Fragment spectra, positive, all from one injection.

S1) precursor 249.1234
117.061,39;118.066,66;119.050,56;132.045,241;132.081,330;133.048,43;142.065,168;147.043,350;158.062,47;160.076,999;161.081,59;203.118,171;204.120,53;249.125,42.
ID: Likely formula C13H16N2O3 ([M+H]+, ion C13H17N2O3+). It comes off at 0.9 min.
Fragment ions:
  118.066: C8H8N+
  119.050: C8H7O+
  132.045: C8H6NO+
  132.081: C9H10N+
  142.065: C10H8N+
  160.076: C10H10NO+ (C3H7NO2 lost)
  203.118: C12H15N2O+ (CH2O2 lost)
  249.125: C13H17N2O3+ precursor
Possible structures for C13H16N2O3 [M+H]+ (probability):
  0.13 CC(NCCc1c[nH]c2ccc(O)cc12)C(=O)O
  0.07 CC(O)C(=O)NCCc1c[nH]c2ccc(O)cc12 (in silico)
  0.80 other

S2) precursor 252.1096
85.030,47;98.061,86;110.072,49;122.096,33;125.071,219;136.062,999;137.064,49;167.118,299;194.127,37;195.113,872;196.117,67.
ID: Tentatively Deoxyadenosine, Nc1ncnc2c1ncn2C1CC(O)C(CO)O1 or a related isomer (C10H13N5O3, [M+H]+). It comes off at 0.4 min.
Fragment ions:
  110.072: C5H8N3+
  125.071: C6H9N2O+
  136.062: C5H6N5+
  167.118: C7H13N5+•
  195.113: C8H13N5O+•
Possible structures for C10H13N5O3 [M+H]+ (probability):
  0.40 Deoxyadenosine, Nc1ncnc2c1ncn2C1CC(O)C(CO)O1
  0.06 5'-deoxyadenosine, CC1OC(n2cnc3c(N)ncnc32)C(O)C1O
  0.05 cordycepin, Nc1ncnc2c1ncn2C1OC(CO)CC1O
  0.49 other

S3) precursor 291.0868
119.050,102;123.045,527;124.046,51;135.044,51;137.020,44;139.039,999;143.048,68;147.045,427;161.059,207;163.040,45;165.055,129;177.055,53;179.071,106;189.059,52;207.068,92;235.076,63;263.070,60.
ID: [M+H]+ of C15H14O6; probably epicatechin, Oc1cc(O)c2c(c1)OC(c1ccc(O)c(O)c1)C(O)C2 or a near isomer. It comes off at 3.1 min.
Fragment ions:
  119.050: C8H7O+
  123.045: C7H7O2+
  135.044: C8H7O2+
  139.039: C7H7O3+
  147.045: C9H7O2+
  161.059: C10H9O2+
  163.040: C9H7O3+
  165.055: C9H9O3+
  177.055: C10H9O3+
  179.071: C10H11O3+
Possible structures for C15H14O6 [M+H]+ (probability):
  0.47 epicatechin, Oc1cc(O)c2c(c1)OC(c1ccc(O)c(O)c1)C(O)C2
  0.53 other

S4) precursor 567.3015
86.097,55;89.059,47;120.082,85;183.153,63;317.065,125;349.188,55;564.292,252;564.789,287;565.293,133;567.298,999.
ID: Small ions: 89.059 C4H9O2+, 86.097 C5H12N+. Possible markers: 89.059 (polyethylene glycol unit), 86.097 (leucine or isoleucine immonium). No confident formula. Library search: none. It comes off at 4.2 min.

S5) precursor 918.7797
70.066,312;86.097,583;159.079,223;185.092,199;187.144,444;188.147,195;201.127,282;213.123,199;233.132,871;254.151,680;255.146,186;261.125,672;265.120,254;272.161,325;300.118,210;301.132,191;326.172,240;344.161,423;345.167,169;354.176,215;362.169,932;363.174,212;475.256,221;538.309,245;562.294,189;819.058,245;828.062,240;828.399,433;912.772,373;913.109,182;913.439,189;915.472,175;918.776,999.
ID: Small ions: 86.097 C5H12N+, 70.066 C4H8N+. Possible markers: 86.097 (leucine or isoleucine immonium), 70.066 (proline immonium). No confident formula. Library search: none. It comes off at 4.2 min.

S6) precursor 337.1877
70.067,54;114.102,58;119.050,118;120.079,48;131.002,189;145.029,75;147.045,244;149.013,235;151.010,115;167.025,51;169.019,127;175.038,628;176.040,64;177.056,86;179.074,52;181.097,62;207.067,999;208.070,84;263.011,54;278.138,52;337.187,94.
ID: Tentative composition C16H25N4O4+. This spectrum alone may not be enough to confirm it. It comes off at 3.3 min.

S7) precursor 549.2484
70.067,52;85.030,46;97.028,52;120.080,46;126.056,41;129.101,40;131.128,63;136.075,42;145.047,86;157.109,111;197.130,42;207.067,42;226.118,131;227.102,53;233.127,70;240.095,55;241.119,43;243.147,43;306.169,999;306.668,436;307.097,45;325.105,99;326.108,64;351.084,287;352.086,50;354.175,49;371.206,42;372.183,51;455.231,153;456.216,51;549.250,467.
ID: Small ions: 157.109 C6H13N4O+, 97.028 C5H5O2+. No confident formula. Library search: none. It comes off at 3.2 min.

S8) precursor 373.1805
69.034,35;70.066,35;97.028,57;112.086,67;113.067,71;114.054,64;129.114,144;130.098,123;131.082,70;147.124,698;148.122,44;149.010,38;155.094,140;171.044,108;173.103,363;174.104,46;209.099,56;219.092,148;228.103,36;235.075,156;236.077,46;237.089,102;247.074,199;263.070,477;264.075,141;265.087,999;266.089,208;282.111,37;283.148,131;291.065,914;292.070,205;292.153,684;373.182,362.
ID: Small ions: 173.103 C6H13N4O2+, 147.124 C5H15N4O+, 131.082 C5H11N2O2+, 130.098 C5H12N3O+. No confident formula. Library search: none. It comes off at 2.8 min.

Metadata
Source given for the study: food metagenome
Instrument: maXis
Study design: A survey of commercially available and homemade beverages (beer, wine, spirits, coffee, tea, milk, juices, soda, kombucha) profiled by untargeted LC-MS/MS for a global foodomics reference. Samples are different beverage types without designed replicates or interventions.
Material: Saint Archer Blonde Ale; 4.8% alc/vol
Extract: ethanol extraction
Beverage category: ale
Method: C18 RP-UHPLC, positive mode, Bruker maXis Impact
Dataset: GFOP beverage
Accession: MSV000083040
